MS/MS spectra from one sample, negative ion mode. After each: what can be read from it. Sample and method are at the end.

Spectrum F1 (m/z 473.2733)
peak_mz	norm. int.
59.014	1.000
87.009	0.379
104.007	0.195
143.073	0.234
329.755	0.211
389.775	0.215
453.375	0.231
No confident match or formula. The spectrum may be mixed. Elutes at 11.6 min. Energy setting: 30.

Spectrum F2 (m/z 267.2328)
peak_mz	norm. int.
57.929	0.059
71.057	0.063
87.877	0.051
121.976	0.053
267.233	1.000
Ion formula probably C17H31O2-. Elutes at 11.7 min. Energy setting: 30.

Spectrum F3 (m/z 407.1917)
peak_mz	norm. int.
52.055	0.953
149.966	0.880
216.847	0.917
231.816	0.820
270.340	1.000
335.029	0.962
Ion formula C18H31O10-; adduct and structure open. This scan alone may not settle the call. Much of the strong signal is not assigned to this ion. Elutes at 11.6 min. Energy setting: 30.

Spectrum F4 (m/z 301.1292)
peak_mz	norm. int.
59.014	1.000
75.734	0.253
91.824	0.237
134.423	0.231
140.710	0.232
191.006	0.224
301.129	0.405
Ion formula C14H21O7-; adduct and structure open. This scan alone may not settle the call. The spectrum may be mixed. Elutes at 11.7 min. Energy setting: 30.

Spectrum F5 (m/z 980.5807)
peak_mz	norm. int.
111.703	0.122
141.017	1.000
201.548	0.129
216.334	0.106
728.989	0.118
Ion formula C50H86F3NO12P-; adduct and structure open. This ion alone may not settle the call. Elutes at 11.7 min. Energy setting: 30.
Annotated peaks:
141.017: C4H4F3O2-

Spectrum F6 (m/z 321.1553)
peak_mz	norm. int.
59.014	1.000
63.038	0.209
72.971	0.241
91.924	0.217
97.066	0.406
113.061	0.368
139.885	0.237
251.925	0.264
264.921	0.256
Ion formula probably C14H25O8-. Elutes at 11.6 min. Energy setting: 30.
Annotated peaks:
59.014: C2H3O2-
97.066: C6H9O-
113.061: C6H9O2-

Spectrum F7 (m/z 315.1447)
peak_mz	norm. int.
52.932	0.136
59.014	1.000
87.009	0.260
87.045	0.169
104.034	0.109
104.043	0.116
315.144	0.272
Ion formula probably C15H23O7-. Elutes at 11.6 min. Energy setting: 30.
Annotated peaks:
59.014: C2H3O2-
87.009: C3H3O3-
87.045: C4H7O2-
315.144: precursor

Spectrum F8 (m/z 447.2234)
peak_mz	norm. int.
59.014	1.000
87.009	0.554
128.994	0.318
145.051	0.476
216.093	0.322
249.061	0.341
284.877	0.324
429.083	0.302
Ion formula probably C21H35O10-. Elutes at 11.7 min. Energy setting: 30.
Annotated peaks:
59.014: C2H3O2-
87.009: C3H3O3-
145.051: C6H9O4-
249.061: C9H13O8-

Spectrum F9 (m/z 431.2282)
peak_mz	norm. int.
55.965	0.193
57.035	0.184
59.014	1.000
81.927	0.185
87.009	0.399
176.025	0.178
Ion formula probably C21H35O9-. Elutes at 11.7 min. Energy setting: 30.
Annotated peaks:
57.035: C3H5O-
59.014: C2H3O2-
87.009: C3H3O3-

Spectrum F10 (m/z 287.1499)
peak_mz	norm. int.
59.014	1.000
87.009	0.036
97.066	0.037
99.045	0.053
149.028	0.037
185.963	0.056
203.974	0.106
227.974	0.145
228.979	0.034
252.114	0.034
Ion formula probably C14H23O6-. The spectrum may be mixed. Elutes at 11.7 min. Energy setting: 30.
Annotated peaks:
59.014: C2H3O2-
99.045: C5H7O2-

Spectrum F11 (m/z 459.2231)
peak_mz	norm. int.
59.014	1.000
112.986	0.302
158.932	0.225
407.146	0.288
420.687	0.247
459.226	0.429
Ion formula probably C22H35O10-. This scan alone may not settle the call. The spectrum may be mixed. Elutes at 11.6 min. Energy setting: 30.

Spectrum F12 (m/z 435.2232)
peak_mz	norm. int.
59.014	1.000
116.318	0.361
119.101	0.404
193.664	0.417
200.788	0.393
Ion formula probably C20H35O10-. Much of the strong signal is not assigned to this ion. Elutes at 11.6 min. Energy setting: 30.

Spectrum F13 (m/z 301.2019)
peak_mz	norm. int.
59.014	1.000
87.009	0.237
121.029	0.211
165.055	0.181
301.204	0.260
Ion formula probably C16H29O5-. The spectrum may be mixed. Elutes at 11.6 min. Energy setting: 30.
Annotated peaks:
59.014: C2H3O2-
87.009: C3H3O3-
121.029: C7H5O2-
165.055: C9H9O3-
301.204: precursor

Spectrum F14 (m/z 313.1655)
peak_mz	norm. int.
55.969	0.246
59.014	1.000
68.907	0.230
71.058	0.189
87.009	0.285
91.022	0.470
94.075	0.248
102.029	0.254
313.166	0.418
Ion formula probably C16H25O6-. This scan alone may not settle the call. The spectrum may be mixed. Elutes at 11.6 min. Energy setting: 30.

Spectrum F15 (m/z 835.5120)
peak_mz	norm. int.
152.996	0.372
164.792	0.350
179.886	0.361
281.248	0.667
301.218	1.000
Ion formula probably C46H76O11P-. Elutes at 11.7 min. Energy setting: 30.
Annotated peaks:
152.996: C3H6O5P-
281.248: C18H33O2-
301.218: C20H29O2-

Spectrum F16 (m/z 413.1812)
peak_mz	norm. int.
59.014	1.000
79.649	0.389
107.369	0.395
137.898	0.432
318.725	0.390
Ion formula probably C20H29O9-. Much of the strong signal is not assigned to this ion. The spectrum may be mixed. Elutes at 11.6 min. Energy setting: 30.

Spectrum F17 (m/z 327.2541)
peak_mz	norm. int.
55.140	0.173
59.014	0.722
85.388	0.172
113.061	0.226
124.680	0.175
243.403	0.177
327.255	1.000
Ion formula C19H35O4-; adduct and structure open. The spectrum may be mixed. Elutes at 11.6 min. Energy setting: 30.
Annotated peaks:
59.014: C2H3O2-
113.061: C6H9O2-
327.255: precursor

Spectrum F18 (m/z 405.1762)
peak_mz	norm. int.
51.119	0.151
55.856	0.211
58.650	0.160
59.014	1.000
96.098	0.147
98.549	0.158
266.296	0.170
Ion formula C18H29O10-; adduct and structure open. The spectrum may be mixed. Elutes at 11.7 min. Energy setting: 30.
Annotated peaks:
59.014: C2H3O2-

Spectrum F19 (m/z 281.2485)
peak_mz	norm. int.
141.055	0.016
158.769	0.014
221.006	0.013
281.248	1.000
Ion formula C18H33O2-; adduct and structure open. This scan alone may not settle the call. Elutes at 11.7 min. Energy setting: 30.

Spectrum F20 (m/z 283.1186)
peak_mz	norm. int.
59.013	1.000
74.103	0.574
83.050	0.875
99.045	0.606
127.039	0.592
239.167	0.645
Ion formula probably C14H19O6-. The spectrum may be mixed. Elutes at 11.6 min. Energy setting: 30.
Annotated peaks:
59.013: C2H3O2-
83.050: C5H7O-
99.045: C5H7O2-
127.039: C6H7O3-

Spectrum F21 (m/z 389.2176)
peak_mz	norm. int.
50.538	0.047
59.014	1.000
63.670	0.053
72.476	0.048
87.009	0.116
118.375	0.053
Ion formula C19H33O8-; adduct and structure open. The spectrum may be mixed. Elutes at 11.6 min. Energy setting: 30.
Annotated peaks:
59.014: C2H3O2-
87.009: C3H3O3-

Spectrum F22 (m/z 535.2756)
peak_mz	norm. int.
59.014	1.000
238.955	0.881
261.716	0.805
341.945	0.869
Ion formula probably C25H43O12-. This ion alone may not settle the call. Much of the strong signal is not assigned to this ion. Elutes at 11.6 min. Energy setting: 30.

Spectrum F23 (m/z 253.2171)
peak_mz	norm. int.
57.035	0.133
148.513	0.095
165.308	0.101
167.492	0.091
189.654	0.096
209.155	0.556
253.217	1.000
Ion C16H29O2-, likely [M-H]- of C16H30O2; structure open. The spectrum may be mixed. Elutes at 11.7 min. Energy setting: 30.
Annotated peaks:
57.035: C3H5O-
209.155: C13H21O2-
253.217: precursor

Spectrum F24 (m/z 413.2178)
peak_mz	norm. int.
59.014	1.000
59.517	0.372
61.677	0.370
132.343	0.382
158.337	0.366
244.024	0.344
Ion formula probably C21H33O8-. This scan alone may not settle the call. The spectrum may be mixed. Elutes at 11.7 min. Energy setting: 30.

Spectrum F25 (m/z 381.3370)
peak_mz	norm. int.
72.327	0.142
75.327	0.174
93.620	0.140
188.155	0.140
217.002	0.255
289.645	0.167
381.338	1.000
Ion formula probably C24H45O3-. This scan alone may not settle the call. Much of the strong signal is not assigned to this ion. The spectrum may be mixed. Elutes at 11.6 min. Energy setting: 30.

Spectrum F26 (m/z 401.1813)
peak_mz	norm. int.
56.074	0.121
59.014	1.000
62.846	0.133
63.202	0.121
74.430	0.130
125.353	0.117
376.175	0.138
Ion formula probably C19H29O9-. The spectrum may be mixed. Elutes at 11.6 min. Energy setting: 30.
Annotated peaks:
59.014: C2H3O2-
376.175: C17H28O9-•

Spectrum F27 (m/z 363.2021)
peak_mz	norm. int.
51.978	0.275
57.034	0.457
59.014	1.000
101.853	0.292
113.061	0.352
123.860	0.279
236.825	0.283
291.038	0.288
Ion formula probably C17H31O8-. The spectrum may be mixed. Elutes at 11.7 min. Energy setting: 30.
Annotated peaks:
57.034: C3H5O-
59.014: C2H3O2-
113.061: C6H9O2-

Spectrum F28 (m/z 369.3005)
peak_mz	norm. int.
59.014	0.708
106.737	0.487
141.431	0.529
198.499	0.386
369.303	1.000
Ion formula C22H41O4-; adduct and structure open. This scan alone may not settle the call. The spectrum may be mixed. Elutes at 11.7 min. Energy setting: 30.

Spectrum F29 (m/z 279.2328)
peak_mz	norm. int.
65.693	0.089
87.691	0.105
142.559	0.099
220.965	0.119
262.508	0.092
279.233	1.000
Ion formula probably C18H31O2-. This ion alone may not settle the call. Elutes at 11.7 min. Energy setting: 30.

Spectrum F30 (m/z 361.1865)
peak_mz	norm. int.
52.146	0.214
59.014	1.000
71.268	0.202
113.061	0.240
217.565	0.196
Ion formula C17H29O8-; adduct and structure open. The spectrum may be mixed. Elutes at 11.7 min. Energy setting: 30.
Annotated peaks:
59.014: C2H3O2-
113.061: C6H9O2-

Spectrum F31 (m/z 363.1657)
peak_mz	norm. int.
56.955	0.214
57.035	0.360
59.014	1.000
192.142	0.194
Ion formula probably C16H27O9-. The spectrum may be mixed. Elutes at 11.6 min. Energy setting: 30.
Annotated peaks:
57.035: C3H5O-
59.014: C2H3O2-

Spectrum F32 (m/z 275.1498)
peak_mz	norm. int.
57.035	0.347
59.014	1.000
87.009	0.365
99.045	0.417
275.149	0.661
Ion C13H23O6-, likely [M-H]- of C13H24O6; structure open. Elutes at 11.7 min. Energy setting: 30.
Annotated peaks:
57.035: C3H5O-
59.014: C2H3O2-
87.009: C3H3O3-
99.045: C5H7O2-
275.149: precursor

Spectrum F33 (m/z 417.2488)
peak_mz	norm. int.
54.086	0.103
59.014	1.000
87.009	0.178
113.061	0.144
Ion formula C21H37O8-; adduct and structure open. The spectrum may be mixed. Elutes at 11.6 min. Energy setting: 30.
Annotated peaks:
59.014: C2H3O2-
87.009: C3H3O3-
113.061: C6H9O2-

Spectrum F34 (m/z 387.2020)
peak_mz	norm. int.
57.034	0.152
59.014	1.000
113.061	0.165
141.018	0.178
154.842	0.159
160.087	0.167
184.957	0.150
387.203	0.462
Ion formula C19H31O8-; adduct and structure open. This scan alone may not settle the call. The spectrum may be mixed. Elutes at 11.6 min. Energy setting: 30.
Annotated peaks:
57.034: C3H5O-
59.014: C2H3O2-
113.061: C6H9O2-
387.203: precursor

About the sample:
Species: Caenorhabditis elegans
Mass spectrometer: Thermo Orbitrap ID-X Tribrid
Study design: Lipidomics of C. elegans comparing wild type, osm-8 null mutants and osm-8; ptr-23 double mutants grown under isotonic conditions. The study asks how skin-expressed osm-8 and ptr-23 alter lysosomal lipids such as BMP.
Genotype: osm-8(dr170) mutant
Method: negative mode lipidomics, C18
Time: day 1 adult
Material: whole worms (day 1 adults)
Medium: NGM plates with OP50, 51 mM NaCl
Title: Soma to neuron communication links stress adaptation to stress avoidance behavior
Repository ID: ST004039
